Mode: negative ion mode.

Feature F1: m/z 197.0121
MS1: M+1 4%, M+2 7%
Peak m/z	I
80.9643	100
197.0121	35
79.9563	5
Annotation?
Likely formula C5H10O6S ([M-H]-, ion C5H9O6S-). Estimated probability 0.89. RT 2.5 min. Collision energy 57.
Peak formulas, by exact mass: 80.9643 HO3S- loss of C5H8O3; 197.0121 C5H9O6S- precursor

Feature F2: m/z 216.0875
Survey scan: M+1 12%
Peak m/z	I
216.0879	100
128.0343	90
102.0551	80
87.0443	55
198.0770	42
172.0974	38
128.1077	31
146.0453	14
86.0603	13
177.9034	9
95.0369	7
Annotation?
[M-H]- of C9H15NO5, probably 2-(butanoylamino)pentanedioic acid, CCCC(=O)NC(CCC(=O)O)C(=O)O. Class: Carboxylic acids and derivatives. Estimated probability 0.72. RT 2.5 min. Collision energy 57.
Structure candidates for C9H15NO5 [M-H]-, most likely first: 2-(butanoylamino)pentanedioic acid, CCCC(=O)NC(CCC(=O)O)C(=O)O (0.72); 2-(2-methylpropanoylamino)pentanedioic acid, CC(C)C(=O)NC(CCC(=O)O)C(=O)O (in silico) (0.05); other (0.23)
Peak formulas, by exact mass: 86.0603 C4H8NO- (*NC(=O)CCC); 87.0443 C4H7O2- loss of C5H7NO3; 102.0551 C4H8NO2- loss of C5H6O3; 128.0343 C5H6NO3- loss of C4H8O2; 128.1077 C7H14NO- loss of C2O4; 146.0453 C5H8NO4- (*NC(CCC(=O)O)C(=O)O); 172.0974 C8H14NO3- loss of CO2; 198.0770 C9H12NO4- loss of H2O; 216.0879 C9H14NO5- precursor

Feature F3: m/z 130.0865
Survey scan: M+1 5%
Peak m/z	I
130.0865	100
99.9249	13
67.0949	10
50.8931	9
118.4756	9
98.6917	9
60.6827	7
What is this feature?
Best ion formula, uncertain: C6H12NO2-. A better scan would help confirm this. RT 2.5 min. Collision energy 57.

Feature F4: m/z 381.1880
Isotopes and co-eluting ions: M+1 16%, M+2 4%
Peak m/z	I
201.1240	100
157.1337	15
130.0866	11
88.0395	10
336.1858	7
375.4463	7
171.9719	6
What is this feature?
Neutral losses: C6H12O6 to 201.1240. Formula candidates: C15H29N2O9- 0.33. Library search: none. RT 2.5 min. Collision energy 57.

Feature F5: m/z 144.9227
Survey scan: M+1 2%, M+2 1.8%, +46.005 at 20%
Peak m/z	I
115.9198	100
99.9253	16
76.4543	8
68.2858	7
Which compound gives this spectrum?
Likely inorganic or metal-containing ion. Estimated probability 0.80. RT 2.5 min. Collision energy 57.

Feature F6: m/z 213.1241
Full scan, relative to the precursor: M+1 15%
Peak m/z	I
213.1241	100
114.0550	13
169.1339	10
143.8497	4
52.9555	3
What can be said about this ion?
Likely formula C10H18N2O3 ([M-H]-, ion C10H17N2O3-). Estimated probability 0.89. RT 2.5 min. Collision energy 57.
Structure candidates for C10H18N2O3 [M-H]-, most likely first: Valylproline, CC(C)C(N)C(=O)N1CCCC1C(=O)O (0.30); Dethiobiotin, CC1NC(=O)NC1CCCCCC(=O)O (0.07); other (0.63)
Peak formulas, by exact mass: 114.0550 C5H8NO2- loss of C5H9NO; 169.1339 C9H17N2O- loss of CO2; 213.1241 C10H17N2O3- precursor

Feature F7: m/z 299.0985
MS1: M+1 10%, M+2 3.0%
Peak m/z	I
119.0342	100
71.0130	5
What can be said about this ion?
Best ion formula, uncertain: C10H19O10-. Estimated probability 0.54. RT 2.5 min. Collision energy 57.
Structure candidates for C9H18O8 [M+HCOO]-, most likely first: OCC(O)COC1OC(CO)C(O)C(O)C1O (0.30); other (0.70)
Peak formulas, by exact mass: 71.0130 C3H3O2-; 119.0342 C4H7O4- loss of C6H12O6

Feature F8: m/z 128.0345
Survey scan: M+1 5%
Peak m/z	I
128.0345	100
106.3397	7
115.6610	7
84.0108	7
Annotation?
The ion is C5H6NO3-. A better scan would help confirm this. RT 2.5 min. Collision energy 57.

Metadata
Instrument: Thermo Q Exactive HF hybrid Orbitrap
Run type: pooled QC
Sample metadata: material: Media; factor: Pool; chromatography: HILIC; ACQUITY UPLC BEH Amide (150 x 2.1mm,1.7um)
Study: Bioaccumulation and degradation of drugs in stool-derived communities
